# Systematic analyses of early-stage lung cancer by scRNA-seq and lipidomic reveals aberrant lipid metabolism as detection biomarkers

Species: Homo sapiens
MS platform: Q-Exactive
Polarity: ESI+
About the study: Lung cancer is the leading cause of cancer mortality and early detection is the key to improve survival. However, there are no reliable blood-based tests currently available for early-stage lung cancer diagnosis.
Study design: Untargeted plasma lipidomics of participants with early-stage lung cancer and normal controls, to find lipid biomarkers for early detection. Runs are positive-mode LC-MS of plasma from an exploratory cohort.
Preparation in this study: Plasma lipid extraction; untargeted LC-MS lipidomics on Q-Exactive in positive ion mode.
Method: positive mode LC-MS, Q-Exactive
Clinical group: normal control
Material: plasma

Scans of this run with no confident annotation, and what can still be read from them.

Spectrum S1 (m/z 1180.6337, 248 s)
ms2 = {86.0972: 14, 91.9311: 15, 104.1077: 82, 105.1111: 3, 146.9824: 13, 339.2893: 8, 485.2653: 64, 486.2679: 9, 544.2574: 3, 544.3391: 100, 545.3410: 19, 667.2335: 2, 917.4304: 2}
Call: Fragments with one fitting formula: 104.1077 C5H14NO+, 86.0972 C5H12N+. Commonly read as 104.1077 (choline), though other structures fit. Formula: undetermined. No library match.

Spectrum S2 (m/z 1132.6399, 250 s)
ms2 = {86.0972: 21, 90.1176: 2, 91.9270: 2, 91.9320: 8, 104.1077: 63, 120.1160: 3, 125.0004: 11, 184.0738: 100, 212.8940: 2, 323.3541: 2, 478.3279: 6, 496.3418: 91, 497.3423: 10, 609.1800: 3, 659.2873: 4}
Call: Fragments with one fitting formula: 104.1077 C5H14NO+, 86.0972 C5H12N+. Commonly read as 104.1077 (choline), though other structures fit. Formula: undetermined. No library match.

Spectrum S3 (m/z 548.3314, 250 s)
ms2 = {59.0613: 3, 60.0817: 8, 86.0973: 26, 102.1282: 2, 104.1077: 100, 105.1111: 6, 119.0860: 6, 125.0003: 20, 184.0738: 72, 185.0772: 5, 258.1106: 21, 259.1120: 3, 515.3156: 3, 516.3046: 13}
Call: Neutral losses: CH4O to 516.3046. Fragments with one fitting formula: 119.0860 C9H11+, 104.1077 C5H14NO+, 86.0973 C5H12N+, 60.0817 C3H10N+. Commonly read as 104.1077 (choline), though other structures fit. Formula: undetermined. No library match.

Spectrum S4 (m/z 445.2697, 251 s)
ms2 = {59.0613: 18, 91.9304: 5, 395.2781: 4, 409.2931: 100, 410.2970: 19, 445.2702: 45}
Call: Neutral losses: HCl to 409.2931. Fragments with one fitting formula: 59.0613 C2H7N2+. Formula: undetermined. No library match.

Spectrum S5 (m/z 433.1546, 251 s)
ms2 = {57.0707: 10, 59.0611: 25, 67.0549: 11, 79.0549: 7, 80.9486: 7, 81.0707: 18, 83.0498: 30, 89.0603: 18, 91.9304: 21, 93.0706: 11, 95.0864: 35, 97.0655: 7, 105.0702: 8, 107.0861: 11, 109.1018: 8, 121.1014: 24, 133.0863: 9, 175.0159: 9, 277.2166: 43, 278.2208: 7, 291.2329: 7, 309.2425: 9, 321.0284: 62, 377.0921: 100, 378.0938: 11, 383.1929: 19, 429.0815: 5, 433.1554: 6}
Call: Neutral losses: C4H8 to 377.0921. Fragments with one fitting formula: 109.1018 C8H13+, 107.0861 C8H11+, 105.0702 C8H9+, 95.0864 C7H11+, 93.0706 C7H9+, 89.0603 C4H9O2+, 81.0707 C6H9+, 79.0549 C6H7+, 67.0549 C5H7+, 59.0611 C2H7N2+, 57.0707 C4H9+. Commonly read as 89.0603 (polyethylene glycol unit), though other structures fit. Formula: undetermined. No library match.

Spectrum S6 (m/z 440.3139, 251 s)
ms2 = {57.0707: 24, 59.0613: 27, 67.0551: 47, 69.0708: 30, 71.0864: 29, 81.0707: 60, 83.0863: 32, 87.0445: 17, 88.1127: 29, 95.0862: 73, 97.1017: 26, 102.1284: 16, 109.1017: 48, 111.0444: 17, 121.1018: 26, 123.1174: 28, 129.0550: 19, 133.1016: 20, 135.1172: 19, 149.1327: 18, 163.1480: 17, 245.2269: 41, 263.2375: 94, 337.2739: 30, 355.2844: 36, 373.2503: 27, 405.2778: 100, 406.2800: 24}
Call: Neutral losses: H2O + NH3 to 405.2778. Fragments with one fitting formula: 135.1172 C10H15+, 133.1016 C10H13+, 123.1174 C9H15+, 121.1018 C9H13+, 109.1017 C8H13+, 102.1284 C6H16N+, 97.1017 C7H13+, 95.0862 C7H11+, 88.1127 C5H14N+, 87.0445 C4H7O2+, 83.0863 C6H11+, 81.0707 C6H9+, 71.0864 C5H11+, 69.0708 C5H9+, 67.0551 C5H7+, 59.0613 C2H7N2+, 57.0707 C4H9+. Tentative formulas, best first: C21H47NO6P+ (92% of fragment height); C23H42N3O5+ (96% of fragment height). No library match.

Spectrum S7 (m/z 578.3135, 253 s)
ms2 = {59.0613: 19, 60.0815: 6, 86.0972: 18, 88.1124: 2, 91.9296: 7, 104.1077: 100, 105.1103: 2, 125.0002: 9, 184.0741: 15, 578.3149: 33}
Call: Fragments with one fitting formula: 104.1077 C5H14NO+, 86.0972 C5H12N+, 60.0815 C3H10N+, 59.0613 C2H7N2+. Commonly read as 104.1077 (choline), though other structures fit. Formula: undetermined. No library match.

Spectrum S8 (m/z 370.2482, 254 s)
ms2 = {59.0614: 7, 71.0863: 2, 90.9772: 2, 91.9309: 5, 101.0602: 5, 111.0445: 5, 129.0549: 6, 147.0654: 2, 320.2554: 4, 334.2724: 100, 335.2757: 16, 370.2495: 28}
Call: Neutral losses: HCl to 334.2724. Fragments with one fitting formula: 59.0614 C2H7N2+. Formula: undetermined. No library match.

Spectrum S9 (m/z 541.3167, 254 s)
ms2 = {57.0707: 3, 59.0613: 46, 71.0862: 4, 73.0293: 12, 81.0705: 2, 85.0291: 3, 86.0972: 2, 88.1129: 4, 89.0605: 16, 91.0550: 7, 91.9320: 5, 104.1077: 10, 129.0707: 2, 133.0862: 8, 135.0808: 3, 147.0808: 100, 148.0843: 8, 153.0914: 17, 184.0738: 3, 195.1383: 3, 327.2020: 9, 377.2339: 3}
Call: Fragments with one fitting formula: 104.1077 C5H14NO+, 91.0550 C7H7+, 89.0605 C4H9O2+, 73.0293 C3H5O2+, 59.0613 C2H7N2+. Commonly read as 89.0605 (polyethylene glycol unit), though other structures fit. Formula: undetermined. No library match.

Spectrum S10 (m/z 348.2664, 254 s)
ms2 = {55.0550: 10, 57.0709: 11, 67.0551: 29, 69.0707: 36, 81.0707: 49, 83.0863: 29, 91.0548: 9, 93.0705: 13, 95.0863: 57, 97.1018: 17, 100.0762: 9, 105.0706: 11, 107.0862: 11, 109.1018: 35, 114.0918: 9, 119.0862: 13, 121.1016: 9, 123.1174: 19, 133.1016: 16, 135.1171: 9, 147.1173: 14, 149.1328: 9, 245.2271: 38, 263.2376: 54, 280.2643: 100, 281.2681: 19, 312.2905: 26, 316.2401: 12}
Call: Neutral losses: CH4O to 316.2401, HCl to 312.2905. Fragments with one fitting formula: 147.1173 C11H15+, 133.1016 C10H13+, 123.1174 C9H15+, 121.1016 C9H13+, 119.0862 C9H11+, 109.1018 C8H13+, 107.0862 C8H11+, 105.0706 C8H9+, 97.1018 C7H13+, 95.0863 C7H11+, 93.0705 C7H9+, 91.0548 C7H7+, 83.0863 C6H11+, 81.0707 C6H9+, 69.0707 C5H9+, 67.0551 C5H7+, 57.0709 C4H9+, 55.0550 C4H7+. Formula: undetermined. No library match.

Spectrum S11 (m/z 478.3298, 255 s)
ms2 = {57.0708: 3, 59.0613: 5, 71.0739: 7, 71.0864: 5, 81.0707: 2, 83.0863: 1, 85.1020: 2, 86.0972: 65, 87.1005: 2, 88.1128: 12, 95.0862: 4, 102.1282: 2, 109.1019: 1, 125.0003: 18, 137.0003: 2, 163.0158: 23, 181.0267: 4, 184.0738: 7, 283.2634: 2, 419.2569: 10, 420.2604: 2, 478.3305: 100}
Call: Probably LPC 16:0, C24H50NO7P, as [M+H-H2O]+.
Peak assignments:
  57.0708 C4H9+
  71.0864 C5H11+
  86.0972 C5H12N+
  88.1128 C5H14N+
  95.0862 C7H11+
  125.0003 C2H6O4P+
  163.0158 C5H8O4P+
  181.0267 C5H10O5P+
  184.0738 C5H15NO4P+
  419.2569 C21H40O6P+ (C3H9N lost)
  478.3305 C24H49NO6P+ precursor

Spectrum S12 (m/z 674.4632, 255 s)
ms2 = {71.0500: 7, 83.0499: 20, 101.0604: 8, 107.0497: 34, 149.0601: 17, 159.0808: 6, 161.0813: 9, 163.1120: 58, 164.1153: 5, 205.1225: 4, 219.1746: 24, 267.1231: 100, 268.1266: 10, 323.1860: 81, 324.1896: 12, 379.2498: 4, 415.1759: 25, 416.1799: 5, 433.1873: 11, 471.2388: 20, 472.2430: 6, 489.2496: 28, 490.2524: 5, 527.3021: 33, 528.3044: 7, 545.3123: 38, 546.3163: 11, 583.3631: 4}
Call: Likely CC(C)(C)c1cc(CCC(=O)OCC(CO)(CO)COC(=O)CCc2cc(C(C)(C)C)c(O)c(C(C)(C)C)c2)cc(C(C)(C)C)c1O (C39H60O8, [M+NH4]+).
Peak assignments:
  71.0500 C4H7O+
  83.0499 C5H7O+
  101.0604 C5H9O2+
  107.0497 C7H7O+ hydroxybenzyl
  149.0601 C9H9O2+
  159.0808 C11H11O+
  161.0813 C7H13O4+
  163.1120 C11H15O+
  205.1225 C13H17O2+
  219.1746 C15H23O+ (piece *Cc1cc(C(C)(C)C)c(O)c(C(C)(C)C)c1)
  267.1231 C14H19O5+
  323.1860 C18H27O5+
  379.2498 C22H35O5+
  433.1873 C23H29O8+
  489.2496 C27H37O8+
  545.3123 C31H45O8+
Candidates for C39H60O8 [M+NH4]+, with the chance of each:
  CC(C)(C)c1cc(CCC(=O)OCC(CO)(CO)COC(=O)CCc2cc(C(C)(C)C)c(O)c(C(C)(C)C)c2)cc(C(C)(C)C)c1O, p=0.76
  not listed, p=0.24

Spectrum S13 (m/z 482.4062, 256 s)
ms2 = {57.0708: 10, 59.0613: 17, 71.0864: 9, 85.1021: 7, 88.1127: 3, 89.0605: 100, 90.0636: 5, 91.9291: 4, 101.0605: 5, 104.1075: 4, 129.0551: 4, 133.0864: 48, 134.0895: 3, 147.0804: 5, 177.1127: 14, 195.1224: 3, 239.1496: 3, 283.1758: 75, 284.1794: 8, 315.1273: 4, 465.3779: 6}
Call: Ion C25H56NO7+, likely [M+NH4]+ of C25H52O7; structure open. Class: Organooxygen compounds.
Peak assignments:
  57.0708 C4H9+
  71.0864 C5H11+
  85.1021 C6H13+
  101.0605 C5H9O2+
  147.0804 C10H11O+
  283.1758 C12H27O7+
  465.3779 C25H53O7+ (NH3 lost)
Candidates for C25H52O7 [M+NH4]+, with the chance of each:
  CCCCCCCCCCCCCOCCOCCOCCOCCOCCOCCO, p=0.28
  CCCCCCCCCCCC(C)OCCOCCOCCOCCOCCOCCO (in silico), p=0.06
  not listed, p=0.66

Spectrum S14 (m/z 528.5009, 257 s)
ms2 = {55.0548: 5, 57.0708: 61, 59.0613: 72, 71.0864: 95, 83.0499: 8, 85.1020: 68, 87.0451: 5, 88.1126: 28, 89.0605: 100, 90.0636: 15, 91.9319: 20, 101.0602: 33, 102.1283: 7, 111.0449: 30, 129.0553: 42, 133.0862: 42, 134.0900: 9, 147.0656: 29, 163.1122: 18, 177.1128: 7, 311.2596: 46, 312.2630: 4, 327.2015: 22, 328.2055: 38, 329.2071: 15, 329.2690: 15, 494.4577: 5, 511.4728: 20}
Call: Ion formula probably C32H66NO4+.
Peak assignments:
  55.0548 C4H7+
  57.0708 C4H9+
  71.0864 C5H11+
  83.0499 C5H7O+
  85.1020 C6H13+
  87.0451 C4H7O2+
  101.0602 C5H9O2+
  111.0449 C6H7O2+
  129.0553 C6H9O3+
  147.0656 C6H11O4+
  163.1122 C11H15O+
  329.2690 C19H37O4+
  494.4577 C31H60NO3+ (CH6O lost)
  511.4728 C32H63O4+ (NH3 lost)

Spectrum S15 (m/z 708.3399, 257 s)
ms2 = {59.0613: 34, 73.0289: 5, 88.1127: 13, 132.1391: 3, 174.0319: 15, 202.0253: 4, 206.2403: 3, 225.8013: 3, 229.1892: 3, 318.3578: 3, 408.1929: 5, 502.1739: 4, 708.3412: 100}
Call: Ion formula probably C34H57NNaO9P2+. This ion alone may not settle the call.
Peak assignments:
  73.0289 C3H5O2+
  88.1127 C5H14N+
  132.1391 C7H18NO+
  202.0253 C5H10NNaO4P+
  502.1739 C20H35NNaO8P2+
  708.3412 C34H57NNaO9P2+ precursor

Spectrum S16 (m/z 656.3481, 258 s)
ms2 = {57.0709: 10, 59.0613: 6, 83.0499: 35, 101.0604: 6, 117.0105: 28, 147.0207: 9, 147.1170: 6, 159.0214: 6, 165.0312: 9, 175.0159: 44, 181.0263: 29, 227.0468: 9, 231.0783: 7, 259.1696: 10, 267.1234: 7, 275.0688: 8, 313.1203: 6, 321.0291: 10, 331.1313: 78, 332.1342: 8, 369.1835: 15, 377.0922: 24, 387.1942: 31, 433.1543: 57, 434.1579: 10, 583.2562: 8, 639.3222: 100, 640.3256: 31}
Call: Neutral losses: NH3 to 639.3222. Fragments with one fitting formula: 59.0613 C2H7N2+, 57.0709 C4H9+. Formula: undetermined. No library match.

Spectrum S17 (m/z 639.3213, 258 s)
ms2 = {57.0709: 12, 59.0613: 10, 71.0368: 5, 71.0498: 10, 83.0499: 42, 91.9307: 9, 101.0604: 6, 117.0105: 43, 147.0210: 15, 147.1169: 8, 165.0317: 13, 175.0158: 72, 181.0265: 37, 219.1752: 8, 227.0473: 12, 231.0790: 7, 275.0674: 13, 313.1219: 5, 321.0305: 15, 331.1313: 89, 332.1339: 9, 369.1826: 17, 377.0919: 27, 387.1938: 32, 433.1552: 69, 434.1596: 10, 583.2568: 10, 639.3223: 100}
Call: Fragments with one fitting formula: 59.0613 C2H7N2+, 57.0709 C4H9+. Formula: undetermined. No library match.

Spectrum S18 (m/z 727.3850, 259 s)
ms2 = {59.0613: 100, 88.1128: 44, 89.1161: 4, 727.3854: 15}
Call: Ion formula probably C36H61N2O9P2+. This ion alone may not settle the call.
Peak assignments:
  59.0613 C2H7N2+
  88.1128 C5H14N+
  727.3854 C36H61N2O9P2+ precursor

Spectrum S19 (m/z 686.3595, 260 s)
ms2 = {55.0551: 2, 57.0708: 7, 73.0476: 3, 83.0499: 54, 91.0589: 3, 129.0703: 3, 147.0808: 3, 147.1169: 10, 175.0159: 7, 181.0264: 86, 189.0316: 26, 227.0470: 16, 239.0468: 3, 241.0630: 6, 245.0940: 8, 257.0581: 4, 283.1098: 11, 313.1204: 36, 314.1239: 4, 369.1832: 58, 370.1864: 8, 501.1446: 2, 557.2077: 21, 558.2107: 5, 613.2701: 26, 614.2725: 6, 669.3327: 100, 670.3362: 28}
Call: Ion C34H58NO9P2+, likely [M+NH4]+ of C34H54O9P2; structure open.
Peak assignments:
  57.0708 C4H9+
  83.0499 C5H7O+
  147.1169 C11H15+
  175.0159 C6H8O4P+
  181.0264 C5H10O5P+
  189.0316 C7H10O4P+
  227.0470 C10H12O4P+
  241.0630 C11H14O4P+
  245.0940 C11H18O4P+
  257.0581 C11H14O5P+
  283.1098 C14H20O4P+
  313.1204 C15H22O5P+
  369.1832 C19H30O5P+
  557.2077 C26H39O9P2+
  613.2701 C30H47O9P2+ (C4H11N lost)
  669.3327 C34H55O9P2+ (NH3 lost)
